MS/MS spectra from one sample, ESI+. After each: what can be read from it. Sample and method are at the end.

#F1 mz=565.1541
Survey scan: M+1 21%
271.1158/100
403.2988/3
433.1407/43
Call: The ion is C26H29O14+. This scan alone may not settle the call. It comes off at 45.5 min. CE 35.

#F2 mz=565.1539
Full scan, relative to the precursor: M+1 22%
271.1121/100 "C20H15O+"
403.2810/3
433.1395/44
Call: Ion formula probably C26H29O14+. This scan alone may not settle the call. (p = 0.88). It comes off at 45.8 min. CE 35.
Ranked candidates for C26H28O14 [M+H]+: Apiin, O=c1cc(-c2ccc(O)cc2)oc2cc(OC3OC(CO)C(O)C(O)C3OC3OCC(O)(CO)C3O)cc(O)c12 21%; something else 79%

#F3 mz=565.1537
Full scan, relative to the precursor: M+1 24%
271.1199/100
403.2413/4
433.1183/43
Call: Ion formula probably C26H29O14+. This scan alone may not settle the call. It comes off at 45.9 min. CE 35.

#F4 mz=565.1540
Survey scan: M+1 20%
271.0660/100 "C8H15O10+"
403.1520/3
433.1372/46
Call: Ion formula probably C26H29O14+. This scan alone may not settle the call. (p = 0.81). It comes off at 45.5 min. CE 35.
Ranked candidates for C26H28O14 [M+H]+: Apiin, O=c1cc(-c2ccc(O)cc2)oc2cc(OC3OC(CO)C(O)C(O)C3OC3OCC(O)(CO)C3O)cc(O)c12 30%; something else 70%

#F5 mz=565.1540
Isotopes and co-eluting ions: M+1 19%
271.1337/100 "C17H19O3+"
403.1617/3
433.1443/43
Call: Ion formula probably C26H29O14+. This scan alone may not settle the call. (p = 0.77). It comes off at 45.7 min. CE 35.
Ranked candidates for C26H28O14 [M+H]+: Apiin, O=c1cc(-c2ccc(O)cc2)oc2cc(OC3OC(CO)C(O)C(O)C3OC3OCC(O)(CO)C3O)cc(O)c12 9%; O=c1cc(OC2OC(CO)C(O)C(O)C2OC2OCC(O)(CO)C2O)cc2oc(-c3ccc(O)cc3)cc(O)c1-2 3%; something else 88%

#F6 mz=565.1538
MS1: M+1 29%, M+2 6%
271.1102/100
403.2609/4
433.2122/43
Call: Ion formula probably C26H29O14+. This scan alone may not settle the call. It comes off at 46.7 min. CE 35.

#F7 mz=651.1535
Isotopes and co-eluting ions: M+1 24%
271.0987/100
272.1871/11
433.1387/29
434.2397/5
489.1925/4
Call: Ion formula probably C29H31O17+. This scan alone may not settle the call. It comes off at 46.9 min. CE 35.

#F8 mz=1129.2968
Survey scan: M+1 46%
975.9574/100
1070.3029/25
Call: Ion formula probably C52H57O28+. Another ion of the same compound would help confirm this. Some main peaks are unassigned, so the spectrum may be mixed. It comes off at 45.6 min. CE 35.

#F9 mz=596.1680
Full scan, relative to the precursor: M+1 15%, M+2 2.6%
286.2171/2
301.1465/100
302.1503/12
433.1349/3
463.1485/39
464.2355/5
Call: Ion formula probably C27H31O15+. The selected precursor is its M+1 isotope peak. It comes off at 46.6 min. CE 35.

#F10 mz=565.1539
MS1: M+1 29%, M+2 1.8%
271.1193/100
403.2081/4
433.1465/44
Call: Ion formula probably C26H29O14+. This scan alone may not settle the call. It comes off at 46.8 min. CE 35.

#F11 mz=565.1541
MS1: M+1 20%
271.1169/100 "C13H19O6+"
403.2379/3
433.1387/43
Call: The ion is C26H29O14+. This scan alone may not settle the call. (p = 0.91). It comes off at 45.6 min. CE 35.
Ranked candidates for C26H28O14 [M+H]+: Apiin, O=c1cc(-c2ccc(O)cc2)oc2cc(OC3OC(CO)C(O)C(O)C3OC3OCC(O)(CO)C3O)cc(O)c12 21%; something else 79%

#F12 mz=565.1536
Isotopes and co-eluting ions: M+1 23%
271.1176/100 "C13H19O6+"
403.2194/3
433.1801/41
Call: The ion is C26H29O14+. This scan alone may not settle the call. (p = 0.94). It comes off at 45.9 min. CE 35.
Ranked candidates: Apiin, O=c1cc(-c2ccc(O)cc2)oc2cc(OC3OC(CO)C(O)C(O)C3OC3OCC(O)(CO)C3O)cc(O)c12 as [M+H]+ 21%; Pelargonidin 3-lathyroside, OCC1OC(Oc2cc3c(O)cc(O)cc3[o+]c2-c2ccc(O)cc2)C(OC2OCC(O)C(O)C2O)C(O)C1O as [M]+ 5%; O=c1cc(OC2OC(CO)C(O)C(O)C2OC2OCC(O)(CO)C2O)cc2oc(-c3ccc(O)cc3)cc(O)c1-2 as [M+H]+ 3%; something else 71%

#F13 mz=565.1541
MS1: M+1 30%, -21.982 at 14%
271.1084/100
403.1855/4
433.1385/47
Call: Ion formula probably C26H29O14+. This scan alone may not settle the call. Some main peaks are unassigned, so the spectrum may be mixed. It comes off at 46.8 min. CE 35.

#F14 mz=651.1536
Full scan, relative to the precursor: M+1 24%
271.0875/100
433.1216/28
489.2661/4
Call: Ion formula probably C29H31O17+. This scan alone may not settle the call. Some main peaks are unassigned, so the spectrum may be mixed. It comes off at 46.9 min. CE 35.

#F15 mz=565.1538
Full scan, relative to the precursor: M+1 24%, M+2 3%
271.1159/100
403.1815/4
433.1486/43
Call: Ion formula probably C26H29O14+. This scan alone may not settle the call. It comes off at 46.3 min. CE 35.

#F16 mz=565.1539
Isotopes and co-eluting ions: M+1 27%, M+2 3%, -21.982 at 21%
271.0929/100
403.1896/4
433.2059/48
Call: Ion formula probably C26H29O14+. This scan alone may not settle the call. Some main peaks are unassigned, so the spectrum may be mixed. It comes off at 47.2 min. CE 35.

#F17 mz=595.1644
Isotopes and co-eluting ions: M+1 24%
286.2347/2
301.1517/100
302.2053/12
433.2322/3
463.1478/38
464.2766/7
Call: Ion formula probably C27H31O15+. This scan alone may not settle the call. It comes off at 46.5 min. CE 35.

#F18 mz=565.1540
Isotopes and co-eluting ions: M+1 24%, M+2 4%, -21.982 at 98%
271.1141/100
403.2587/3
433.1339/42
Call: Ion formula probably C26H29O14+. This scan alone may not settle the call. It comes off at 47.1 min. CE 35.

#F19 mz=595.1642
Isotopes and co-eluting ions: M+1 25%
286.1619/2
301.1232/100 "C21H17O2+"
302.2149/10
433.2065/3
463.1248/37 "C22H23O11+"
464.1260/5
Call: Ion formula probably C27H31O15+. This scan alone may not settle the call. (p = 0.88). It comes off at 46.1 min. CE 35.

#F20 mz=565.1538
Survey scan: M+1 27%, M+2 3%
271.1170/100 "C13H19O6+"
403.2322/3
433.1259/42
Call: Ion formula probably C26H29O14+. This scan alone may not settle the call. (p = 0.90). It comes off at 46.2 min. CE 35.
Ranked candidates: Apiin, O=c1cc(-c2ccc(O)cc2)oc2cc(OC3OC(CO)C(O)C(O)C3OC3OCC(O)(CO)C3O)cc(O)c12 as [M+H]+ 21%; Pelargonidin 3-lathyroside, OCC1OC(Oc2cc3c(O)cc(O)cc3[o+]c2-c2ccc(O)cc2)C(OC2OCC(O)C(O)C2O)C(O)C1O as [M]+ 4%; something else 75%

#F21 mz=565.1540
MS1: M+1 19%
271.1165/100 "C13H19O6+"
403.2741/3
433.1445/41
Call: Ion formula probably C26H29O14+. This scan alone may not settle the call. (p = 0.88). It comes off at 45.7 min. CE 35.
Ranked candidates for C26H28O14 [M+H]+: Apiin, O=c1cc(-c2ccc(O)cc2)oc2cc(OC3OC(CO)C(O)C(O)C3OC3OCC(O)(CO)C3O)cc(O)c12 21%; something else 79%

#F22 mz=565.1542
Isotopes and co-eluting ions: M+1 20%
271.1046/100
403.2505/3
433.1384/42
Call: The ion is C26H29O14+. This scan alone may not settle the call. It comes off at 45.7 min. CE 35.

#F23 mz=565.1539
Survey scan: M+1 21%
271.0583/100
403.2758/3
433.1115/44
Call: Ion formula probably C26H29O14+. It comes off at 45.8 min. CE 35.

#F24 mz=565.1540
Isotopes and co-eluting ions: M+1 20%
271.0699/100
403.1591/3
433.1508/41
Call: Ion formula probably C26H29O14+. This scan alone may not settle the call. Some main peaks are unassigned, so the spectrum may be mixed. It comes off at 45.5 min. CE 35.

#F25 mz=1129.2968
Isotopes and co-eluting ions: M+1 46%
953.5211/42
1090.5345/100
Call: Ion formula probably C52H57O28+. Another ion of the same compound would help confirm this. Some main peaks are unassigned, so the spectrum may be mixed. It comes off at 45.6 min. CE 35.

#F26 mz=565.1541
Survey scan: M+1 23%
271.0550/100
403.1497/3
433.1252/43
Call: Ion formula probably C26H29O14+. This scan alone may not settle the call. (p = 0.77). It comes off at 46.1 min. CE 35.
Ranked candidates for C26H28O14 [M+H]+: Apiin, O=c1cc(-c2ccc(O)cc2)oc2cc(OC3OC(CO)C(O)C(O)C3OC3OCC(O)(CO)C3O)cc(O)c12 30%; something else 70%

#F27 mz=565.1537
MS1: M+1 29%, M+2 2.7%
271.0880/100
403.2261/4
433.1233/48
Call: Ion formula probably C26H29O14+. This scan alone may not settle the call. Some main peaks are unassigned, so the spectrum may be mixed. It comes off at 46.8 min. CE 35.

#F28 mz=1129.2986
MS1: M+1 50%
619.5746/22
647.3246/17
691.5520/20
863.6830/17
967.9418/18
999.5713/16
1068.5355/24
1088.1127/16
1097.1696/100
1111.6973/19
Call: Ion formula probably C52H57O28+. Another ion of the same compound would help confirm this. Some main peaks are unassigned, so the spectrum may be mixed. It comes off at 45.8 min. CE 35.

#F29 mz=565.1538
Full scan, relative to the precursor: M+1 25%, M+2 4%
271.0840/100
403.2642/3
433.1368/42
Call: Ion formula probably C26H29O14+. This scan alone may not settle the call. Some main peaks are unassigned, so the spectrum may be mixed. It comes off at 46.3 min. CE 35.

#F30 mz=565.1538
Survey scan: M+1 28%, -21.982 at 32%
271.1023/100 "C9H19O9+"
403.2286/3
433.1056/43
Call: Ion formula probably C26H29O14+. This scan alone may not settle the call. (p = 0.71). It comes off at 47.2 min. CE 35.

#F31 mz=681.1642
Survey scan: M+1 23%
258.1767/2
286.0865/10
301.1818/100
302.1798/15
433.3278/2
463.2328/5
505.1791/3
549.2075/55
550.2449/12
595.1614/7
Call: Ion formula probably C30H33O18+. This scan alone may not settle the call. It comes off at 48.8 min. CE 35.

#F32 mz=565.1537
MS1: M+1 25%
271.1183/100 "C13H19O6+"
403.2680/3
433.1299/40 "C25H21O7+"
Call: Ion formula probably C26H29O14+. This scan alone may not settle the call. (p = 0.88). It comes off at 46.0 min. CE 35.
Ranked candidates: Apiin, O=c1cc(-c2ccc(O)cc2)oc2cc(OC3OC(CO)C(O)C(O)C3OC3OCC(O)(CO)C3O)cc(O)c12 as [M+H]+ 21%; Pelargonidin 3-lathyroside, OCC1OC(Oc2cc3c(O)cc(O)cc3[o+]c2-c2ccc(O)cc2)C(OC2OCC(O)C(O)C2O)C(O)C1O as [M]+ 5%; something else 74%

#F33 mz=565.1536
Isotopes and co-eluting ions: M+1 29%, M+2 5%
271.1166/100 "C13H19O6+"
403.2594/3
433.1572/43
Call: Ion formula probably C26H29O14+. This scan alone may not settle the call. (p = 0.88). It comes off at 46.7 min. CE 35.
Ranked candidates for C26H28O14 [M+H]+: CC(=O)OCC1OC(OC2=CC(=O)c3c(O)c(C)c(C)c(O)c3C2=O)C(OC(C)=O)C(OC(C)=O)C1OC(C)=O 15%; something else 85%

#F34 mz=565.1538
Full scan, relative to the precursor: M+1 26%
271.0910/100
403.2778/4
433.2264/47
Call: Ion formula probably C26H29O14+. This scan alone may not settle the call. Some main peaks are unassigned, so the spectrum may be mixed. It comes off at 46.7 min. CE 35.

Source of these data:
Listed for the study as a whole: Petroselinum crispum, blank sample
MS platform: LTQ-FT (Thermo Fisher Scientific)
Run details: organism: Petroselinum crispum; treatment: cultivation shelf grown, 15N labeled; cultivar: Paramount; tissue: root
Dataset: LC-MS analysis of parsley
